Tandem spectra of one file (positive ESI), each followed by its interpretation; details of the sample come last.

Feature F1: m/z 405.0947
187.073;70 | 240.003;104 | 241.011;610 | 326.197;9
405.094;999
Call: Likely formula C21H18O7 ([M+Na]+, ion C21H18NaO7+). Observed at 3.1 min.
Peak formulas, by exact mass: 187.073: C10H12NaO2+; 241.011: C11H6NaO5+; 405.094: C21H18NaO7+ (precursor)
Candidates for C21H18O7 [M+Na]+, with the chance of each: CC(=CCOc1c2occc2c(O)c2ccc(=O)oc12)CC1C=C(C)C(=O)O1 (in silico), p=0.12; CC(=CCOc1c2ccoc2c(O)c2oc(=O)ccc12)CC1C=C(C)C(=O)O1 (in silico), p=0.07; CC(=CCOc1c2ccoc2c(O)c2oc(=O)ccc12)C1=CC(=O)C(C)(C)O1 (in silico), p=0.03; something else, p=0.78

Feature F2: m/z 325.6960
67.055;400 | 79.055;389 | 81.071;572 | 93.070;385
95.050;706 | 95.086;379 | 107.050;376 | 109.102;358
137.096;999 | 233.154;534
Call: Fragments with one fitting formula: 109.102 C8H13+, 107.050 C7H7O+, 95.086 C7H11+, 95.050 C6H7O+, 93.070 C7H9+, 81.071 C6H9+, 79.055 C6H7+, 67.055 C5H7+. Observed at 3.6 min.

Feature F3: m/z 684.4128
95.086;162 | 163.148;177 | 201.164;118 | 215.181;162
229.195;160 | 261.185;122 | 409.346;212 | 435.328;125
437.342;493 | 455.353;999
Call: Tentative formulas, best first: C39H58NO9+ 0.09. Fragments with one fitting formula: 163.148 C12H19+, 95.086 C7H11+. Observed at 3.4 min.

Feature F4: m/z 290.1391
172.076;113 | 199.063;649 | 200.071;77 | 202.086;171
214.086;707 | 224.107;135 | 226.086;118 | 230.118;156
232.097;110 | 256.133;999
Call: Likely formula C16H19NO4 ([M+H]+, ion C16H20NO4+). Observed at 3.0 min.
Peak formulas, by exact mass: 172.076: C11H10NO+; 199.063: C12H9NO2+•; 200.071: C12H10NO2+; 202.086: C12H12NO2+; 214.086: C13H12NO2+; 224.107: C15H14NO+; 226.086: C14H12NO2+; 230.118: C14H16NO2+; 232.097: C13H14NO3+
Candidates for C16H19NO4 [M+H]+, with the chance of each: COc1c(C=CC(C)(C)OO)c(=O)n(C)c2ccccc12 (in silico), p=0.14; something else, p=0.86

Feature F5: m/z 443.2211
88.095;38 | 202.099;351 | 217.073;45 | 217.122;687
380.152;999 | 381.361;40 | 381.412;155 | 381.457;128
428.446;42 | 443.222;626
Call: Tentative formulas, best first: C24H32ClN4O2+ 0.10. Observed at 2.3 min.

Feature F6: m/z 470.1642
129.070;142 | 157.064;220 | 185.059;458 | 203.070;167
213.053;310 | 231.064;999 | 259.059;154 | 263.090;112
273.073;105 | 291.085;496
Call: Tentative formulas, best first: C19H29NNaO11+ 0.13. Fragments with one fitting formula: 129.070 C10H9+. Observed at 1.9 min.

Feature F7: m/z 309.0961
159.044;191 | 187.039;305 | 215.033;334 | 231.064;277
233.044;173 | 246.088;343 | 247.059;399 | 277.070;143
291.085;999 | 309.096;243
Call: Tentative composition C15H17O7+. Observed at 2.1 min.
Peak formulas, by exact mass: 159.044: C10H7O2+; 187.039: C11H7O3+; 215.033: C12H7O4+; 231.064: C13H11O4+; 233.044: C12H9O5+; 246.088: C14H14O4+•; 247.059: C13H11O5+; 277.070: C14H13O6+; 291.085: C15H15O6+; 309.096: C15H17O7+ (precursor)
Candidates for C15H16O7 [M+H]+, with the chance of each: Phomopsichin D, COC(=O)c1cc(O)cc2oc(CC(C)O)c(CO)c(=O)c12, p=0.34; COC(=O)C1=COC2OC3C(C(C)O)C(=O)OC34C=CC1C24, p=0.15; something else, p=0.51

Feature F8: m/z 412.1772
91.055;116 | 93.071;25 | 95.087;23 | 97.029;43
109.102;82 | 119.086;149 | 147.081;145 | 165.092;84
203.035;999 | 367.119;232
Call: Tentative formulas, best first: C23H26NO6+ 0.29. Mass differences fit C2H7N to 367.119. Fragments with one fitting formula: 119.086 C9H11+, 109.102 C8H13+, 91.055 C7H7+. Observed at 3.5 min.

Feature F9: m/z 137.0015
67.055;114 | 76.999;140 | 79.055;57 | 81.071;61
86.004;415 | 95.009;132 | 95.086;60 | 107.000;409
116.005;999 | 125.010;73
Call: No annotation. Observed at 2.0 min.

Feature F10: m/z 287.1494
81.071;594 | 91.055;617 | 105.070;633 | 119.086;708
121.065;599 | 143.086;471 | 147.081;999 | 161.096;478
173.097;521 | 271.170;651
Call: Tentative composition C14H23O6+. Observed at 2.6 min.
Peak formulas, by exact mass: 81.071: C6H9+; 91.055: C7H7+; 105.070: C8H9+; 119.086: C9H11+; 121.065: C8H9O+; 143.086: C11H11+; 147.081: C10H11O+; 161.096: C11H13O+; 173.097: C12H13O+

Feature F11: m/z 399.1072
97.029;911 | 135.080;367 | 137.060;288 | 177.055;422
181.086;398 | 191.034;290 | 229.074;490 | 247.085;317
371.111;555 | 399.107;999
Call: Likely formula C21H18O8 ([M+H]+, ion C21H19O8+). Observed at 2.0 min.
Peak formulas, by exact mass: 97.029: C5H5O2+; 135.080: C9H11O+; 137.060: C8H9O2+; 177.055: C10H9O3+; 181.086: C10H13O3+; 191.034: C10H7O4+; 399.107: C21H19O8+ (precursor)

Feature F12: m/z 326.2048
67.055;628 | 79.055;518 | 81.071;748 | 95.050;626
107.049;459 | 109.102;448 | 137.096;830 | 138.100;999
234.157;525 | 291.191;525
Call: Tentative composition C18H29O5+. The selected precursor is its M+1 isotope peak. Observed at 3.6 min.

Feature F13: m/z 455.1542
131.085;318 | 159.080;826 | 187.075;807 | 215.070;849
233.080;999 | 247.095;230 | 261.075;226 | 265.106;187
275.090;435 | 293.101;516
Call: Tentative composition C21H27O11+. Observed at 1.9 min.
Peak formulas, by exact mass: 131.085: C10H11+; 159.080: C11H11O+; 187.075: C12H11O2+; 215.070: C13H11O3+; 233.080: C13H13O4+; 261.075: C14H13O5+; 265.106: C14H17O5+; 275.090: C15H15O5+; 293.101: C15H17O6+

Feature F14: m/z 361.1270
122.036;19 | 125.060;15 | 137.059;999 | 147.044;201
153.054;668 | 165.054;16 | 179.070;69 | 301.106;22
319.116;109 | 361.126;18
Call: Likely formula C19H20O7 ([M+H]+, ion C19H21O7+). Observed at 1.9 min.
Peak formulas, by exact mass: 137.059: C8H9O2+; 147.044: C9H7O2+; 153.054: C8H9O3+; 179.070: C10H11O3+; 319.116: C17H19O6+; 361.126: C19H21O7+ (precursor)

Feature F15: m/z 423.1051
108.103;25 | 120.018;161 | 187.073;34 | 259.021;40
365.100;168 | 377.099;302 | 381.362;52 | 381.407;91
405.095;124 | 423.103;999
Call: Tentative formulas, best first: C21H20NaO8+ 0.72. Top candidate: [M+Na]+ of C21H20O8. Under C21H20NaO8+: peaks explained: 405.095 C21H18NaO7+, 377.099 C20H18NaO6+, 365.100 C19H18NaO6+, 259.021 C11H8NaO6+, 187.073 C10H12NaO2+. Mass differences fit H2O to 405.095, CH2O2 to 377.099. Observed at 2.3 min.

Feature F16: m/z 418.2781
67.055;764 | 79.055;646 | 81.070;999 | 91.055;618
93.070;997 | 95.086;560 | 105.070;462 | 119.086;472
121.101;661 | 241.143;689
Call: Likely formula C21H36O7 ([M+NH4]+, ion C21H40NO7+). Observed at 2.9 min.
Peak formulas, by exact mass: 67.055: C5H7+; 79.055: C6H7+; 81.070: C6H9+; 91.055: C7H7+; 93.070: C7H9+; 95.086: C7H11+; 105.070: C8H9+; 119.086: C9H11+; 121.101: C9H13+; 241.143: C13H21O4+

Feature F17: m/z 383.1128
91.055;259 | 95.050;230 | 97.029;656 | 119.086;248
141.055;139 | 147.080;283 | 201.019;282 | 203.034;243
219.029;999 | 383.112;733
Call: Likely formula C21H18O7 ([M+H]+, ion C21H19O7+). Observed at 3.1 min.
Peak formulas, by exact mass: 91.055: C7H7+; 95.050: C6H7O+; 97.029: C5H5O2+; 119.086: C9H11+; 141.055: C7H9O3+; 147.080: C10H11O+; 203.034: C11H7O4+; 219.029: C11H7O5+; 383.112: C21H19O7+ (precursor)

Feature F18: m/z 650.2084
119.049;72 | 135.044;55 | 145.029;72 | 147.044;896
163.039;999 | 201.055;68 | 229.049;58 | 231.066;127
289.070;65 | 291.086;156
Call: Tentative composition C30H36NO15+. Observed at 2.2 min.
Peak formulas, by exact mass: 119.049: C8H7O+; 135.044: C8H7O2+; 145.029: C9H5O2+; 147.044: C9H7O2+; 163.039: C9H7O3+; 201.055: C12H9O3+; 229.049: C13H9O4+; 231.066: C13H11O4+; 289.070: C15H13O6+; 291.086: C15H15O6+

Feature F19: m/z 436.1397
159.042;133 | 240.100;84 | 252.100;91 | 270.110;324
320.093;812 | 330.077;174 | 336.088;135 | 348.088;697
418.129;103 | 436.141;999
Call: Mass differences fit H2O to 418.129. Observed at 2.5 min.

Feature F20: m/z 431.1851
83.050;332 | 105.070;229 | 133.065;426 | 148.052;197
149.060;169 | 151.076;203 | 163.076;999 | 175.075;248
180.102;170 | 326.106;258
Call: Tentative formulas, best first: C19H31N2O7S+ 0.11. Fragments with one fitting formula: 105.070 C8H9+, 83.050 C5H7O+. Observed at 2.4 min.

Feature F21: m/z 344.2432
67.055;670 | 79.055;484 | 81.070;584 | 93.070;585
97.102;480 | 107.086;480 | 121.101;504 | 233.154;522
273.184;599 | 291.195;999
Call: Tentatively the lipid FA 18:3;O3 (C18H30O5, [M+NH4]+). Observed at 2.5 min.
Peak formulas, by exact mass: 67.055: C5H7+; 79.055: C6H7+; 81.070: C6H9+; 93.070: C7H9+; 97.102: C7H13+; 107.086: C8H11+; 121.101: C9H13+; 233.154: C15H21O2+; 273.184: C18H25O2+; 291.195: C18H27O3+

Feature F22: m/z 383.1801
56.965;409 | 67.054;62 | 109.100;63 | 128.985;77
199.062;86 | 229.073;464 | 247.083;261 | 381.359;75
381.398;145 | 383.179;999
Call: Fragments with one fitting formula: 67.054 C5H7+. Observed at 3.7 min.

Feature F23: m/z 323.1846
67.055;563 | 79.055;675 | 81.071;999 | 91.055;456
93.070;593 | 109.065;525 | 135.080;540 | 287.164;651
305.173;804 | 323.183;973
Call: Tentative formulas, best first: C16H28NaO5+ 0.11. Mass differences fit 2 H2O to 287.164. Fragments with one fitting formula: 93.070 C7H9+, 91.055 C7H7+, 81.071 C6H9+, 79.055 C6H7+, 67.055 C5H7+. Often a marker: 91.055 (benzyl or tropylium); isomers are possible. Observed at 2.7 min.

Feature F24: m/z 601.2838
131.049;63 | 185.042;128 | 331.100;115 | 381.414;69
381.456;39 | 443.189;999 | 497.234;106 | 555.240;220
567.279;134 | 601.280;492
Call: Tentative formulas, best first: C27H46NaO13+ 0.33. Observed at 2.7 min.

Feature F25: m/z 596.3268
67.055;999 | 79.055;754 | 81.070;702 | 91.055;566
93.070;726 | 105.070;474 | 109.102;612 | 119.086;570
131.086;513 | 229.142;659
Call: Tentative composition C27H50NO13+. Observed at 2.7 min.
Peak formulas, by exact mass: 67.055: C5H7+; 79.055: C6H7+; 81.070: C6H9+; 91.055: C7H7+; 93.070: C7H9+; 105.070: C8H9+; 109.102: C8H13+; 119.086: C9H11+; 131.086: C10H11+

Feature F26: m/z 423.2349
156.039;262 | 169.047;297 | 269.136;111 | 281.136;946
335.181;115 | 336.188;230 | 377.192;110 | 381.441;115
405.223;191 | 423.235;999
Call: Tentative composition C21H36NaO7+. Observed at 2.9 min.
Peak formulas, by exact mass: 169.047: C6H10NaO4+; 269.136: C12H22NaO5+; 281.136: C13H22NaO5+; 377.192: C19H30NaO6+; 423.235: C21H36NaO7+ (precursor)

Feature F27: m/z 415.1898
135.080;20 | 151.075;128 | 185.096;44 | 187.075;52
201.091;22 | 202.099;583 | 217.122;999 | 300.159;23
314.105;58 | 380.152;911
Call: Tentative formulas, best first: C22H28ClN4O2+ 0.15. Mass differences fit H2O + NH3 to 380.152. Observed at 2.3 min.

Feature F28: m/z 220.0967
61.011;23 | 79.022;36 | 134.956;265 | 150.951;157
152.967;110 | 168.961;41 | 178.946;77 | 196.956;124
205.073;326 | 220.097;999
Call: Tentative composition C12H14NO3+. Observed at 2.5 min.

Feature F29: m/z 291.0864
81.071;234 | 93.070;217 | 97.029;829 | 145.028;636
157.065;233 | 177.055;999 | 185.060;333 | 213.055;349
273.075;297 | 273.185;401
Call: [M+H]+ of C15H14O6, probably Plumericin, CC=C1C(=O)OC23C=CC4C(C(=O)OC)=COC(OC12)C43. Observed at 2.6 min.
Peak formulas, by exact mass: 81.071: C6H9+; 93.070: C7H9+; 97.029: C5H5O2+; 145.028: C9H5O2+; 157.065: C11H9O+; 177.055: C10H9O3+; 185.060: C12H9O2+; 213.055: C13H9O3+; 273.075: C15H13O5+
Candidates for C15H14O6 [M+H]+, with the chance of each: Plumericin, CC=C1C(=O)OC23C=CC4C(C(=O)OC)=COC(OC12)C43, p=0.82; COC(=O)C(=COC1C=C(C)C(=O)O1)c1ccc(O)cc1, p=0.07; something else, p=0.11

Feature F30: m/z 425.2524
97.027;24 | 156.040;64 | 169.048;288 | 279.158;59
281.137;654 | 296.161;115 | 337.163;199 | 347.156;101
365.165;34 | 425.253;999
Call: Tentative formulas, best first: C21H38NaO7+ 0.11. Observed at 3.3 min.

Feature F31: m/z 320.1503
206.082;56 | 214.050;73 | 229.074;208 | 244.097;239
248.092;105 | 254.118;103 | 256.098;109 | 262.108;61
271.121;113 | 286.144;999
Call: Likely formula C17H21NO5 ([M+H]+, ion C17H22NO5+). Observed at 3.2 min.

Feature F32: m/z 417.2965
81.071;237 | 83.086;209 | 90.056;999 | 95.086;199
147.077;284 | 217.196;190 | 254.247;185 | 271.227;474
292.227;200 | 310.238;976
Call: Tentative formulas, best first: C21H41N2O6+ 0.45. Fragments with one fitting formula: 147.077 C5H11N2O3+, 95.086 C7H11+, 90.056 C3H8NO2+, 83.086 C6H11+, 81.071 C6H9+. Observed at 2.9 min.

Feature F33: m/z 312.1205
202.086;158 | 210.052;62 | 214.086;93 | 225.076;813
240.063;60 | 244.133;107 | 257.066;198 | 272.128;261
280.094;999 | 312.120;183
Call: Likely formula C16H19NO4 ([M+Na]+, ion C16H19NNaO4+). Class: Quinolines and derivatives. Observed at 3.0 min.
Peak formulas, by exact mass: 202.086: C12H12NO2+; 210.052: C11H9NNaO2+; 214.086: C13H12NO2+; 225.076: C12H12NNaO2+•; 240.063: C12H11NNaO3+; 244.133: C15H18NO2+; 257.066: C12H12NNaO4+•; 280.094: C15H15NNaO3+; 312.120: C16H19NNaO4+ (precursor)

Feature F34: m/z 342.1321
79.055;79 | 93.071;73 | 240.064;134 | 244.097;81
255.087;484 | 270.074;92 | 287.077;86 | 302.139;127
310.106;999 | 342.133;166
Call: Tentative formulas, best first: C17H21NNaO5+ 0.17. Mass differences fit CH4O to 310.106. Fragments with one fitting formula: 93.071 C7H9+, 79.055 C6H7+. Observed at 3.2 min.

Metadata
Sample origin: Plumeria rubra
Mass spectrometer: Q Exactive
Study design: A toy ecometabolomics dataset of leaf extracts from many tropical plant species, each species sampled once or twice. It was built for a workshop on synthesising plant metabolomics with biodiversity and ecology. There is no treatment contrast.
Preparation in this study: Leaves extracted with 100% ethyl acetate, C18 solid phase extraction, reverse phase C18 LC-MS on Q Exactive, positive electrospray ionization.
Sample: extract: ethyl acetate (100%); material: leaves; method: Q Exactive, reverse phase C18, ESI positive
Dataset: sdiv ecometabolomics toydataset
Tags: ecometabolomics
MassIVE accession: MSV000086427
